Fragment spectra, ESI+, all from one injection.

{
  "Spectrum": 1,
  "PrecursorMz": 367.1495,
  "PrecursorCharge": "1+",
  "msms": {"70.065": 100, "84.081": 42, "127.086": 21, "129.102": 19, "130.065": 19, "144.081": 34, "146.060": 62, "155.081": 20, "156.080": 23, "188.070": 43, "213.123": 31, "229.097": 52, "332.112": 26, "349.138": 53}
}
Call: Tentatively 1-beta-D-Glucopyranosyl-L-tryptophan, NC(Cc1cn(C2OC(CO)C(O)C(O)C2O)c2ccccc12)C(=O)O (C17H22N2O7, [M+H]+). Confidence 0.55. Retention time: 3.0 min.
Structure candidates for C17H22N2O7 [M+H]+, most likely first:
- 1-beta-D-Glucopyranosyl-L-tryptophan, NC(Cc1cn(C2OC(CO)C(O)C(O)C2O)c2ccccc12)C(=O)O (0.55)
- O=CC(NC(Cc1c[nH]c2ccccc12)C(=O)O)C(O)C(O)C(O)CO (in silico) (0.05)
- NC(Cc1c[nH]c2ccccc12)C(=O)OC1C(O)OC(CO)C(O)C1O (0.05)
- something else (0.35)
Annotated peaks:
- 349.138 = C17H21N2O6+ (loss of H2O)
- 332.112 = C17H18NO6+ (loss of H2O + NH3)
- 229.097 = C13H13N2O2+
- 213.123 = C10H17N2O3+
- 188.070 = C11H10NO2+
- 156.080 = C11H10N+
- 155.081 = C7H11N2O2+
- 146.060 = C9H8NO+
- 144.081 = C10H10N+
- 130.065 = C9H8N+
- 129.102 = C6H13N2O+
- 127.086 = C6H11N2O+
- 84.081 = C5H10N+
- 70.065 = C4H8N+

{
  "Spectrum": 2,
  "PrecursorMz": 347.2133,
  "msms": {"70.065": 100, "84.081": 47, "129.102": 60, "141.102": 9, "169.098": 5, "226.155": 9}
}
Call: By mass alone: 141.102 C7H13N2O+, 129.102 C6H13N2O+, 84.081 C5H10N+, 70.065 C4H8N+. Possible markers: 84.081 (lysine or pipecolate immonium), 70.065 (proline immonium). Retention time: 2.9 min.

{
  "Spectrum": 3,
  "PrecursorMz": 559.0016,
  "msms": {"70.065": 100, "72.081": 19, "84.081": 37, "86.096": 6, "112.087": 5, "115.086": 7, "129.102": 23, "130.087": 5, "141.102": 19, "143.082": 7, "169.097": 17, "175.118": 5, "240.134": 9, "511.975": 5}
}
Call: By mass alone: 169.097 C8H13N2O2+, 143.082 C6H11N2O2+, 141.102 C7H13N2O+, 129.102 C6H13N2O+, 115.086 C5H11N2O+, 86.096 C5H12N+, 84.081 C5H10N+, 72.081 C4H10N+, 70.065 C4H8N+. Possible markers: 84.081 (lysine or pipecolate immonium), 70.065 (proline immonium). Retention time: 3.0 min.

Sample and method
Source: Mus musculus
Mass spectrometer: Q Exactive
Study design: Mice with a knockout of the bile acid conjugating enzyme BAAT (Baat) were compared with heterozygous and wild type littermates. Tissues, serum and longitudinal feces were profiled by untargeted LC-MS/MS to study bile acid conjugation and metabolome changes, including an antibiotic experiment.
This injection: material: ileum; extract: 70% methanol
Data set: BAAT knockout mouse metabolome
Repository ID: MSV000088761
